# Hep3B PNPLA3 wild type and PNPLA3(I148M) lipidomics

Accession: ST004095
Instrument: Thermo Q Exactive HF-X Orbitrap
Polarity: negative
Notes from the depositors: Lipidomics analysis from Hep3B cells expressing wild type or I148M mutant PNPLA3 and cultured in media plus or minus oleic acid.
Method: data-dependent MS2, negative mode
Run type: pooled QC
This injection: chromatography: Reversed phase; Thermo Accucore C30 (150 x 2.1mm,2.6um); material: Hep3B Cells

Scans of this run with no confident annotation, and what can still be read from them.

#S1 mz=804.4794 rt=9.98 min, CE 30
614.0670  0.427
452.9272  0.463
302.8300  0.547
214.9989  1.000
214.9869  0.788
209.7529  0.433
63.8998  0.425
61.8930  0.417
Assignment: Tentative composition C42H72NNaO10P-. This ion alone may not settle the call. Much of the strong signal is not assigned to this ion.

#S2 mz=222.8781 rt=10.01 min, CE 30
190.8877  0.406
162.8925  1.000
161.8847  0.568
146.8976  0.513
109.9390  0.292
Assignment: Reads as inorganic or metal-containing ion. (p = 0.80)

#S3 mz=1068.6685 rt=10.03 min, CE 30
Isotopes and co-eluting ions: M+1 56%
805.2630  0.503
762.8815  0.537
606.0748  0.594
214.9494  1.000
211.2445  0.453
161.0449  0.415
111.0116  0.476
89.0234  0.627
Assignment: Likely formula C52H97NO18 ([M+HCOO]-, ion C53H98NO20-). Much of the strong signal is not assigned to this ion.

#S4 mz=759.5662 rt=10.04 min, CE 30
636.1695  0.255
591.0859  0.278
400.9052  0.276
281.2480  0.624 (C18H33O2-)
280.0844  0.256
253.2163  0.251 (C16H29O2-)
214.9391  1.000
152.9950  0.422 (C3H6O5P-)
70.0885  0.249
61.9527  0.252
Assignment: A weak lead: SM 34:2;O2, C39H77N2O6P, [M+CH3COO]-. (p = 0.51)

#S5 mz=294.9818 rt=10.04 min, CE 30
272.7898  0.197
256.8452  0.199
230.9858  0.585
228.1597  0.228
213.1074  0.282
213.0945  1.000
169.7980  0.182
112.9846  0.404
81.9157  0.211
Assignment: Reads as inorganic or metal-containing ion. (p = 0.65)

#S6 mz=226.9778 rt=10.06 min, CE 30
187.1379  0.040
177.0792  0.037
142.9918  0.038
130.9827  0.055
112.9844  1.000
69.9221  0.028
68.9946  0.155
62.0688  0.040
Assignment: Tentative composition C4HF6O4-. A better scan would help confirm this.

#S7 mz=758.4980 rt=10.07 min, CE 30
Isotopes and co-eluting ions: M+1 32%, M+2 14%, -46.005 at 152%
701.9755  0.168
532.5880  0.113
435.2499  0.119
417.2421  0.135
302.8379  0.331
281.2486  1.000 (C18H33O2-)
253.2168  0.361 (C16H29O2-)
152.9947  0.609 (C3H6O5P-)
78.9578  0.204
62.0789  0.094
Assignment: Tentative composition C40H73NO10P-. This ion alone may not settle the call. (p = 0.81)

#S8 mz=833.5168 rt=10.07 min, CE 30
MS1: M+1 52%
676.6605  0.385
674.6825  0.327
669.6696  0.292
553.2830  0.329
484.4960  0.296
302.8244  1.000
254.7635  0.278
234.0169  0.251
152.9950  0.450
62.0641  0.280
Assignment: Ion formula C43H78O13P-; adduct and structure open. A better scan would help confirm this. Much of the strong signal is not assigned to this ion.

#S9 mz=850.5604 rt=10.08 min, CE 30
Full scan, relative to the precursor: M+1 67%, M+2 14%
702.9028  0.382
550.8868  0.297
329.2485  0.414 (C22H33O2-)
303.2319  0.724 (C20H31O2-)
302.8382  1.000
302.8176  0.499
301.2175  0.614 (C20H29O2-)
281.2479  0.668 (C18H33O2-)
279.2330  0.767 (C18H31O2-)
253.2173  0.487 (C16H29O2-)
Assignment: Tentative composition C47H81NO10P-. (p = 0.80)

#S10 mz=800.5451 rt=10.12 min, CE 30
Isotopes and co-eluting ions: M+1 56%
651.5356  0.039
524.5789  0.042
305.2492  0.161 (C20H33O2-)
302.8264  0.142
281.2488  0.056 (C18H33O2-)
279.2328  1.000 (C18H31O2-)
253.2171  0.553 (C16H29O2-)
251.2010  0.042 (C16H27O2-)
227.2014  0.057 (C14H27O2-)
62.0552  0.041
Assignment: Probably PC 34:3, C42H78NO8P, as [M+HCOO]-. A better scan would help confirm this. (p = 0.78)

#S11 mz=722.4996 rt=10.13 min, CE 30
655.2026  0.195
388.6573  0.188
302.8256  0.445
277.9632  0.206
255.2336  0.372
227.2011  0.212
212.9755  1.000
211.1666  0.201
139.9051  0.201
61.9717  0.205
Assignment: Tentative composition C37H73NO10P-. This ion alone may not settle the call.

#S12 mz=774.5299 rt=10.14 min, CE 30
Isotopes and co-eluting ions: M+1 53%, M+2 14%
702.0490  0.053
302.8332  0.136
281.2498  0.062
279.2330  0.079 (C18H31O2-)
267.2333  0.047 (C17H31O2-)
255.2327  0.179 (C16H31O2-)
253.2170  1.000 (C16H29O2-)
251.2015  0.195 (C16H27O2-)
227.2004  0.044
62.0587  0.059
Assignment: Probably PC 32:2, C40H76NO8P, as [M+HCOO]-. (p = 0.77)

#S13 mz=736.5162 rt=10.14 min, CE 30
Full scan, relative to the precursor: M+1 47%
704.4411  0.152
303.2328  0.327 (C20H31O2-)
302.8397  0.343
301.2157  0.174
255.2326  0.344 (C16H31O2-)
253.2172  0.254 (C16H29O2-)
241.2169  0.976 (C15H29O2-)
227.2012  1.000 (C14H27O2-)
213.1854  0.164 (C13H25O2-)
106.9876  0.110
Assignment: Likely formula C37H74NO8P ([M+HCOO]-, ion C38H75NO10P-). Class: Glycerophospholipids. (p = 0.85)

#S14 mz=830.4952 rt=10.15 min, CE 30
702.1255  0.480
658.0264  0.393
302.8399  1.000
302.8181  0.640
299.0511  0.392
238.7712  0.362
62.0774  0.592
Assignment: Ion formula C44H74NNaO10P-; adduct and structure open. This ion alone may not settle the call. Much of the strong signal is not assigned to this ion.

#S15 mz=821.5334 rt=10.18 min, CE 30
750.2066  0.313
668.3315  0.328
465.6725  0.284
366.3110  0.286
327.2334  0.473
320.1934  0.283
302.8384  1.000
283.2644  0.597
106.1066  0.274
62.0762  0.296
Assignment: Tentative composition C46H78O10P-. Much of the strong signal is not assigned to this ion.

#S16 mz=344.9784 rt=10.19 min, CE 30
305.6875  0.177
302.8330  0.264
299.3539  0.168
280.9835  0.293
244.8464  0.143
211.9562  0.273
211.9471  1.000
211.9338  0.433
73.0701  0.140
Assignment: Reads as inorganic or metal-containing ion. (p = 0.65)

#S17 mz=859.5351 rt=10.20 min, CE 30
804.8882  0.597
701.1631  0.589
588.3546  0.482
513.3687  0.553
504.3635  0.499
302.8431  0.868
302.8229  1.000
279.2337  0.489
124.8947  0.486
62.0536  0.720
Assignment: Tentative composition C45H80O13P-. A better scan would help confirm this. Much of the strong signal is not assigned to this ion.

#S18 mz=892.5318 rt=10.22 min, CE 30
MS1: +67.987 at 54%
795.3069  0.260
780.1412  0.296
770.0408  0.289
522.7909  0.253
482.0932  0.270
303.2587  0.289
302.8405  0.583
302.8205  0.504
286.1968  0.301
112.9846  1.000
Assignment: Tentative composition C46H80NNaO12P-. This ion alone may not settle the call. Much of the strong signal is not assigned to this ion.

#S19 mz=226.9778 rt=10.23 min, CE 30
198.0643  0.045
142.9921  0.062
112.9845  1.000 (C2F3O2- (loss of C2HF3O2))
75.1051  0.037
68.9946  0.170
50.0775  0.039
Assignment: Tentative composition C4HF6O4-. (p = 0.70)

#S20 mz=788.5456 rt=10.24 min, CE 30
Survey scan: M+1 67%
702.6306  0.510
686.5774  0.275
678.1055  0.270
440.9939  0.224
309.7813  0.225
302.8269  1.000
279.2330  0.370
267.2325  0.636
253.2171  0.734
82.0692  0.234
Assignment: Tentative composition C42H79NO10P-. A better scan would help confirm this. Much of the strong signal is not assigned to this ion.

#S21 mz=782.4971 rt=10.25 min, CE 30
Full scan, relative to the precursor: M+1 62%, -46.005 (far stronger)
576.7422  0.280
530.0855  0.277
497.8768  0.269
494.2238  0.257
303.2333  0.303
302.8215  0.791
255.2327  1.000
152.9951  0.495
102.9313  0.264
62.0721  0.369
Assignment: Ion formula C42H73NO10P-; adduct and structure open. A better scan would help confirm this.

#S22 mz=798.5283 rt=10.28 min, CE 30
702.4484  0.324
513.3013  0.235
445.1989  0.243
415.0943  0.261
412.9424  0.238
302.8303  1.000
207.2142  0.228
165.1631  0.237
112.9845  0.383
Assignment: Tentative composition C43H77NO10P-. Much of the strong signal is not assigned to this ion. The spectrum may be mixed.

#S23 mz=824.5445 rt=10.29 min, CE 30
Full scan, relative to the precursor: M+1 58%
480.3102  0.086 (C23H47NO7P-)
301.2170  1.000 (C20H29O2-)
257.2273  0.274 (C19H29-)
255.2327  0.904 (C16H31O2-)
224.0690  0.071 (C7H15NO5P-)
211.2572  0.133
211.2450  0.033
203.1800  0.066 (C15H23-)
168.0422  0.099 (C4H11NO4P-)
59.0127  0.041
Assignment: Probably PC 36:5, C44H78NO8P, as [M+HCOO]-. (p = 0.89)

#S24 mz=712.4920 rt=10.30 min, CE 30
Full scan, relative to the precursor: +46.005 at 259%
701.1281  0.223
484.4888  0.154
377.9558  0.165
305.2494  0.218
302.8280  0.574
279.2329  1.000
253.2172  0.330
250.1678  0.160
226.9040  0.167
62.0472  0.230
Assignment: Lipid PE 34:3 (C39H72NO8P, [M-H]-); chains and positions are not fixed.

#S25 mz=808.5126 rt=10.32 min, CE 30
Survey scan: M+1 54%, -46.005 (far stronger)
639.6635  0.162
639.5034  0.166
303.2334  0.178 (C20H31O2-)
302.8430  0.240
302.8217  0.370
284.0888  0.163 (C13H16O7-•)
281.2489  1.000 (C18H33O2-)
152.9949  0.453 (C3H6O5P-)
78.9580  0.178 (O3P-)
62.0757  0.167
Assignment: Tentative composition C44H75NO10P-. Class: Glycerophospholipids. (p = 0.76)

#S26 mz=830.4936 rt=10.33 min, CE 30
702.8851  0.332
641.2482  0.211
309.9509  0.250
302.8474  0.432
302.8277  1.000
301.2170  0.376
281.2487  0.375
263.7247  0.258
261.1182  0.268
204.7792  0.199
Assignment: Tentative composition C44H74NNaO10P-. This ion alone may not settle the call. Much of the strong signal is not assigned to this ion.

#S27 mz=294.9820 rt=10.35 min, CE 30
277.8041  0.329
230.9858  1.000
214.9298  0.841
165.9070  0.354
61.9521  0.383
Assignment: Reads as inorganic or metal-containing ion. (p = 0.65)

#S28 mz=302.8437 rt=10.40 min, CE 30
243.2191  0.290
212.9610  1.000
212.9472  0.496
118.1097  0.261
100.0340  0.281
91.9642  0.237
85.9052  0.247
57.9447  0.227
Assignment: Reads as inorganic or metal-containing ion. (p = 0.65) The spectrum may be mixed.

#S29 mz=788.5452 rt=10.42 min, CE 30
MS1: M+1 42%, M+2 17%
386.7182  0.068
302.8358  0.307
280.8412  0.064
267.2330  0.949 (C17H31O2-)
262.0780  0.077
253.2170  1.000 (C16H29O2-)
185.8817  0.067
84.1155  0.087
62.0644  0.066
55.0574  0.068
Assignment: Tentative composition C42H79NO10P-.

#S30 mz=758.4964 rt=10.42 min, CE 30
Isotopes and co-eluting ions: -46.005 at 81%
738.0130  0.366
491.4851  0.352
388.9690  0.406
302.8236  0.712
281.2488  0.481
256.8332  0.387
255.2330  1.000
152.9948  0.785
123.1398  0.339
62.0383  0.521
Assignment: Tentative composition C40H73NO10P-. This ion alone may not settle the call.

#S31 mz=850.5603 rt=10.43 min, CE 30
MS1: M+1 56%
480.8899  0.109
438.4311  0.110 (C28H56NO2-)
371.7923  0.110
302.8410  0.169
302.8208  0.216
301.2171  0.902 (C20H29O2-)
281.2483  1.000 (C18H33O2-)
257.2273  0.467 (C19H29-)
168.0421  0.127 (C4H11NO4P-)
62.0622  0.124
Assignment: Likely formula C46H80NO8P ([M+HCOO]-, ion C47H81NO10P-). (p = 0.88)

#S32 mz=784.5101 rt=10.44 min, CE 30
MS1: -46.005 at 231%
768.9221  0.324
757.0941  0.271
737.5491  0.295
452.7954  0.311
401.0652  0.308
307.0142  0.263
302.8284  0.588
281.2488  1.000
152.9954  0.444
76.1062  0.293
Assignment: Tentative composition C42H75NO10P-. A better scan would help confirm this.

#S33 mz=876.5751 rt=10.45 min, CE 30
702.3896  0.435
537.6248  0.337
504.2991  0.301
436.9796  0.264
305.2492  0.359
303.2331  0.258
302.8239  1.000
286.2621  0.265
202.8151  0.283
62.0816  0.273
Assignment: Tentative composition C49H83NO10P-. Much of the strong signal is not assigned to this ion.

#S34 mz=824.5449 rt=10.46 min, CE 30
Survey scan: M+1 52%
717.6614  0.075
703.6399  0.133
500.4774  0.075
480.3085  0.077 (C23H47NO7P-)
302.8415  0.119
302.8210  0.211
301.2173  0.953 (C20H29O2-)
257.2278  0.285 (C19H29-)
255.2329  1.000 (C16H31O2-)
168.0427  0.115 (C4H11NO4P-)
Assignment: Probably PC 36:5, C44H78NO8P, as [M+HCOO]-. (p = 0.86)
